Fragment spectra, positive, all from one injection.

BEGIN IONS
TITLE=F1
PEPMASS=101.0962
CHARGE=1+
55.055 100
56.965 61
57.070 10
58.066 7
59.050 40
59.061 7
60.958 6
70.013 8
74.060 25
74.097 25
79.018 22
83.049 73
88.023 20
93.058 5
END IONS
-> Ion formula probably C6H13O+. A better scan would help confirm this. It comes off at 442 s.

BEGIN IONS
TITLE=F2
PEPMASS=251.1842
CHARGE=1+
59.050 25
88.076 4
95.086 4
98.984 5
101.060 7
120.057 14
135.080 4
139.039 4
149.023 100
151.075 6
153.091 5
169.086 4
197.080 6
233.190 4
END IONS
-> Low-mass fragments fit 59.050 C3H7O+. It comes off at 435 s.

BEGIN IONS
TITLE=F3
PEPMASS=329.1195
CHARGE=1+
91.054 42 C7H7+
98.984 100
114.091 9
149.023 23 C8H5O3+
329.119 69 C13H22NaO8+ precursor
END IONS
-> Tentatively the lipid MG 10:2;O4 (C13H22O8, [M+Na]+). Another ion of the same compound would help confirm this. It comes off at 433 s.

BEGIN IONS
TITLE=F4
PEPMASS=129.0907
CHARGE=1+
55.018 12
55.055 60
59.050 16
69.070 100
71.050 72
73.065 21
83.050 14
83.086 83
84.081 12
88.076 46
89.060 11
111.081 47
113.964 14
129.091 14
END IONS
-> Losses from the precursor: H2O to 111.081, CH2O2 to 83.086, C2H6O to 83.050, C2H4O2 to 69.070. Low-mass fragments fit 111.081 C7H11O+, 89.060 C4H9O2+, 88.076 C4H10NO+, 84.081 C5H10N+, 83.086 C6H11+, 83.050 C5H7O+, 73.065 C4H9O+, 71.050 C4H7O+, 69.070 C5H9+, 59.050 C3H7O+, 55.055 C4H7+, 55.018 C3H3O+. It comes off at 449 s.

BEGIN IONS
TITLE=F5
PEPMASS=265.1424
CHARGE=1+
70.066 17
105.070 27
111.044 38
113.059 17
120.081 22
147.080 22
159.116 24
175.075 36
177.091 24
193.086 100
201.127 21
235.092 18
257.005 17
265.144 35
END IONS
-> Losses from the precursor: CH2O2 + H2O to 201.127. Low-mass fragments fit 159.116 C12H15+, 120.081 C8H10N+, 111.044 C6H7O2+, 105.070 C8H9+, 70.066 C4H8N+. It comes off at 439 s.

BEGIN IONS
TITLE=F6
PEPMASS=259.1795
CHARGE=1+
113.964 4
130.065 17 C9H8N+
135.081 4 C9H11O+
161.096 4
172.112 6 C12H14N+ (C4H9NO lost)
172.943 4
177.091 6
184.112 4 C13H14N+ (C3H9NO lost)
202.122 100 C13H16NO+ (C3H7N lost)
203.127 6
217.989 4
219.032 5
223.097 4
259.179 46 C16H23N2O+ precursor
END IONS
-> Ion C16H23N2O+, likely [M+H]+ of C16H22N2O; structure open. It comes off at 437 s.

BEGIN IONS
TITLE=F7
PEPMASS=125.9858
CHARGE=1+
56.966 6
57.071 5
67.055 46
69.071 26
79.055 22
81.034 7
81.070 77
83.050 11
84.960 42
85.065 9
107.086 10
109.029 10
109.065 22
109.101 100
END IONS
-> Not annotated. It comes off at 449 s.

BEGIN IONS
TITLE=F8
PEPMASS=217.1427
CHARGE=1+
55.055 34 C4H7+
69.070 100 C5H9+
79.055 35 C6H7+
83.086 22 C6H11+
89.060 20 C4H9O2+
97.101 68 C7H13+
107.086 35 C8H11+
111.044 34 C6H7O2+
111.117 61 C8H15+
125.096 51 C8H13O+ (C3H8O3 lost)
153.090 34 C9H13O2+ (C2H8O2 lost)
155.070 73 C8H11O3+ (C3H10O lost)
173.080 68 C8H13O4+ (C3H8 lost)
217.142 64 C11H21O4+ precursor
END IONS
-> [M+H]+ of C11H20O4; a weak lead is 10-Methoxy-10-oxodecanoic acid, COC(=O)CCCCCCCCC(=O)O or something close to it. It comes off at 442 s.

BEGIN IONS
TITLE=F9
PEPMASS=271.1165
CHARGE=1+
90.029 7
95.085 8 C7H11+
123.080 17 C8H11O+
133.064 7 C9H9O+
137.059 100 C8H9O2+
151.076 12 C9H11O2+
179.069 13 C10H11O3+ (C3H8O3 lost)
189.126 11
192.137 12
207.101 11 C12H15O3+ (CH2O2 + H2O lost)
217.121 11
235.208 8
250.016 7
271.114 18 C13H19O6+ precursor
END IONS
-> Ion formula probably C13H19O6+. It comes off at 442 s.
Candidates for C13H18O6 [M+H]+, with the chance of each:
- C=CC1(C)CC(CCC(=O)OC)(C(=O)OC)C(=O)O1 (0.17)
- COC(=O)CC1C(O)=C(O)C=CC1(C)CC(=O)OC (0.11)
- something else (0.72)

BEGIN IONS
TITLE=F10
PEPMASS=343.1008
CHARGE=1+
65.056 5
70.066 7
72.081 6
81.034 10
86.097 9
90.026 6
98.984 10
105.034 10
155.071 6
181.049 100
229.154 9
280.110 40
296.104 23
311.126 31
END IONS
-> Ion formula probably C15H19O9+. A better scan would help confirm this. Some main peaks are unassigned, so the spectrum may be mixed. It comes off at 440 s.

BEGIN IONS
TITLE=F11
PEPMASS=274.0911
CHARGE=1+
105.070 5 C8H9+
121.064 3
133.065 34 C9H9O+
137.059 52 C8H9O2+
149.059 100 C9H9O2+
165.090 36 C10H13O2+
193.049 16 C10H9O4+ (CH7NO3 lost)
211.060 11 C10H11O5+ (CH5NO2 lost)
215.127 24
221.117 4
END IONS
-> Ion C11H16NO7+, likely [M+NH4]+ of C11H12O7; structure open. It comes off at 429 s.

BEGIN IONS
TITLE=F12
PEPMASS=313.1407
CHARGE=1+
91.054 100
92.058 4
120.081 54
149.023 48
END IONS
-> Low-mass fragments fit 120.081 C8H10N+, 91.054 C7H7+. It comes off at 434 s.

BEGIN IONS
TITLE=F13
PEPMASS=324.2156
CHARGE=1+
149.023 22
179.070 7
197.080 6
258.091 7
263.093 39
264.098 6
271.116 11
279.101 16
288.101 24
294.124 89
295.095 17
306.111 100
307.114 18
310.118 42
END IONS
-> Ion C18H30NO4+, likely [M+NH4]+ of C18H26O4; structure open. Some main peaks are unassigned, so the spectrum may be mixed. It comes off at 446 s.

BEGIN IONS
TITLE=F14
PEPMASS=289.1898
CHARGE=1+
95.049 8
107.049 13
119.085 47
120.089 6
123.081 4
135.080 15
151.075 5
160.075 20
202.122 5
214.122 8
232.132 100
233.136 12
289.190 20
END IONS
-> Formula candidates: C17H25N2O2+ 0.55. If right, neutral C17H24N2O2, [M+H]+. Under C17H25N2O2+: fragment formulas: 232.132 C14H18NO2+, 214.122 C14H16NO+, 202.122 C13H16NO+, 160.075 C10H10NO+, 151.075 C9H11O2+, 135.080 C9H11O+, 123.081 C8H11O+, 119.085 C9H11+, 107.049 C7H7O+, 95.049 C6H7O+. It comes off at 429 s.

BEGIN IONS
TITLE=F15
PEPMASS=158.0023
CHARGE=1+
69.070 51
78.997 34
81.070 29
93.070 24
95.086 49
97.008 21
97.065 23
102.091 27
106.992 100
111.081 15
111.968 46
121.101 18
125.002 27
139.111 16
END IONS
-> Unknown. It comes off at 438 s.

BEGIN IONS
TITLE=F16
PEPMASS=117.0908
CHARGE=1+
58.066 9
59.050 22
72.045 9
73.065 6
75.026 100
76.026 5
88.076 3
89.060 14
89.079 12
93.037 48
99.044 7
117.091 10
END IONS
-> Ion C6H13O2+, likely [M+H]+ of C6H12O2; structure open. Some main peaks are unassigned, so the spectrum may be mixed. It comes off at 440 s.

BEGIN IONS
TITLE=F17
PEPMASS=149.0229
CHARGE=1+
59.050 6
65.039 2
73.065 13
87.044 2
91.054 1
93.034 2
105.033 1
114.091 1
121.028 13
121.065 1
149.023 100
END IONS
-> Composition C8H5O3+; not identified further. It comes off at 446 s.

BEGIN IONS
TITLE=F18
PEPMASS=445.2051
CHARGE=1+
57.907 4
73.047 18
111.044 22 C6H7O2+
120.010 5
147.080 6 C10H11O+
148.821 6
175.075 8 C11H11O2+
187.113 8
193.086 23 C11H13O3+
201.127 8 C14H17O+
247.133 11 C15H19O3+
265.142 100 C15H21O4+
318.157 6
359.027 6
END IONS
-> [M+H]+ of C21H32O10; a weak lead is dihydrophaseic acid 4-O-glucoside, CC(C=CC1(O)C2(C)COC1(C)CC(OC1OC(CO)C(O)C(O)C1O)C2)=CC(=O)O or something close to it. Likely class: Prenol lipids. It comes off at 439 s.
Candidates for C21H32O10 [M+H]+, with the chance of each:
- dihydrophaseic acid 4-O-glucoside, CC(C=CC1(O)C2(C)COC1(C)CC(OC1OC(CO)C(O)C(O)C1O)C2)=CC(=O)O (0.66)
- CC1C2(OC3OC(CO)C(O)C(O)C3O)CC34CC(=O)OC3(CC(O)C4C)C1(C)CO2 (0.09)
- something else (0.25)

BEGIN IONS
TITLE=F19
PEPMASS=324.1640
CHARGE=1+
123.080 16 C8H11O+
149.023 15 C8H5O3+
151.075 29 C9H11O2+
169.086 4 C9H13O3+
179.070 30 C10H11O3+
191.081 12
197.080 16 C10H13O4+
215.091 13 C10H15O5+
243.122 5 C12H19O5+ (CH7NO3 lost)
271.117 100 C13H19O6+ (2 H2O + NH3 lost)
272.120 9
289.127 15 C13H21O7+ (H2O + NH3 lost)
307.128 3
END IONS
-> Tentatively the lipid MG 10:2;O4 (C13H22O8, [M+NH4]+). It comes off at 433 s.

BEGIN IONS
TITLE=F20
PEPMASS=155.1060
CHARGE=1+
67.055 14 C5H7+ (C4H8O2 lost)
72.938 18
81.070 7 C6H9+ (C3H6O2 lost)
90.948 9
93.070 3
95.086 11 C7H11+ (C2H4O2 lost)
109.101 100 C8H13+ (CH2O2 lost)
110.105 5
113.964 44
118.942 6
119.085 3
131.974 5
137.096 14 C9H13O+ (H2O lost)
155.106 20 C9H15O2+ precursor
END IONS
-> Ion C9H15O2+, likely [M+H]+ of C9H14O2; structure open. It comes off at 438 s.

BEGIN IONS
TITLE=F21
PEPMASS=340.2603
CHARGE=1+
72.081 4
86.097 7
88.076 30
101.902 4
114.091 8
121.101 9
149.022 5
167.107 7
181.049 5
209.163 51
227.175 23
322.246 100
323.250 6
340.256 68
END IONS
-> Low-mass fragments fit 167.107 C10H15O2+, 121.101 C9H13+, 114.091 C6H12NO+, 88.076 C4H10NO+, 86.097 C5H12N+. It comes off at 441 s.

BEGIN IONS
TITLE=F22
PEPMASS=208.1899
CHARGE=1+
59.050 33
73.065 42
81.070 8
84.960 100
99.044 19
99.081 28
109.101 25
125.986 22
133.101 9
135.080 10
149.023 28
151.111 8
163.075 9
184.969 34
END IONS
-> Ion formula probably C10H26NO3+. A better scan would help confirm this. Some main peaks are unassigned, so the spectrum may be mixed. It comes off at 434 s.

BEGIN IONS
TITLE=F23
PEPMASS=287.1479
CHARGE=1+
69.070 24 C5H9+
95.049 9 C6H7O+
107.049 40 C7H7O+
111.117 19 C8H15+
119.085 53 C9H11+
135.080 31 C9H11O+
161.059 14
163.075 50
167.070 100 C9H11O3+
189.090 14 C12H13O2+ (C2H10O4 lost)
195.101 44 C11H15O3+ (C3H8O3 lost)
197.044 12
207.101 13 C12H15O3+ (C2H8O3 lost)
213.111 16 C11H17O4+ (C3H6O2 lost)
END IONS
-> Ion C14H23O6+, likely [M+H]+ of C14H22O6; structure open. It comes off at 447 s.
Candidates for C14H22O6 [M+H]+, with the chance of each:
- COc1cc(CCCO)cc(OC)c1OC(CO)CO (0.24)
- something else (0.76)

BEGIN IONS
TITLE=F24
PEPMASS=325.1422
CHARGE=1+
149.023 11 C8H5O3+
263.093 11
279.101 14 C18H15O3+ (C2H6O lost)
288.101 8
294.124 100 C19H18O3+•
295.096 17 C18H15O4+ (C2H6 lost)
295.128 15
296.102 3
306.111 34
307.114 12
310.119 47 C19H18O4+•
311.122 7
325.143 25 C20H21O4+ precursor
END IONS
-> Ion C20H21O4+, likely [M+H]+ of C20H20O4; structure open. It comes off at 448 s.

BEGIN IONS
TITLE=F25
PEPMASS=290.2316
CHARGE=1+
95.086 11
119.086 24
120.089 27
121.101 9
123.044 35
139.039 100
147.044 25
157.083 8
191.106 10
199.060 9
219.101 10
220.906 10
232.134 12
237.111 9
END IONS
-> Ion formula probably C15H32NO4+. It comes off at 442 s.

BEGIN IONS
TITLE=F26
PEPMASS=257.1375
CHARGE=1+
105.070 20 C8H9+
121.065 4
133.064 64 C9H9O+
137.059 100 C8H9O2+
149.059 32
163.075 16 C10H11O2+ (C3H10O3 lost)
165.090 39 C10H13O2+ (C3H8O3 lost)
175.075 4
193.086 3
217.038 3
221.081 3
END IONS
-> [M+H]+ of C13H20O5; best candidate, uncertain: 2-[4-(3-Hydroxypropyl)-2-methoxyphenoxy]-1,3-propanediol, COc1cc(CCCO)ccc1OC(CO)CO. It comes off at 431 s.
Candidates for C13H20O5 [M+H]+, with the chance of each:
- 2-[4-(3-Hydroxypropyl)-2-methoxyphenoxy]-1,3-propanediol, COc1cc(CCCO)ccc1OC(CO)CO (0.62)
- something else (0.38)

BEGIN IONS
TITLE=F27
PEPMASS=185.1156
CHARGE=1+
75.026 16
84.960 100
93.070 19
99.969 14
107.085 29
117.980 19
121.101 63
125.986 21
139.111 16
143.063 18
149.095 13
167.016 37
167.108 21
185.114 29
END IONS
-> Ion C10H17O3+, likely [M+H]+ of C10H16O3; structure open. Some main peaks are unassigned, so the spectrum may be mixed. It comes off at 436 s.

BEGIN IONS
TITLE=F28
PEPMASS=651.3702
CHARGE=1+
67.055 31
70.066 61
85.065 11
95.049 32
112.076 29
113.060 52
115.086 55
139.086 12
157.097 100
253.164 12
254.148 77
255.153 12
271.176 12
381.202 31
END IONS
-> Low-mass fragments fit 139.086 C7H11N2O+, 115.086 C5H11N2O+, 113.060 C6H9O2+, 112.076 C6H10NO+, 95.049 C6H7O+, 85.065 C5H9O+, 70.066 C4H8N+, 67.055 C5H7+. It comes off at 434 s.

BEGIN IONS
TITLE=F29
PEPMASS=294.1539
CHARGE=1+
115.039 16 C5H7O3+
129.018 12 C5H5O4+
133.049 7 C5H9O4+
157.049 100 C7H9O4+
158.053 3
END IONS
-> Likely Triethyl citrate, CCOC(=O)CC(O)(CC(=O)OCC)C(=O)OCC (C12H20O7, [M+NH4]+). Likely class: Carboxylic acids and derivatives. It comes off at 434 s.
Candidates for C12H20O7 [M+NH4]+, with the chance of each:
- Triethyl citrate, CCOC(=O)CC(O)(CC(=O)OCC)C(=O)OCC (0.88)
- something else (0.12)

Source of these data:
Listed for the study as a whole: Bacteria, Fungi
MS platform: Q Exactive Plus
Study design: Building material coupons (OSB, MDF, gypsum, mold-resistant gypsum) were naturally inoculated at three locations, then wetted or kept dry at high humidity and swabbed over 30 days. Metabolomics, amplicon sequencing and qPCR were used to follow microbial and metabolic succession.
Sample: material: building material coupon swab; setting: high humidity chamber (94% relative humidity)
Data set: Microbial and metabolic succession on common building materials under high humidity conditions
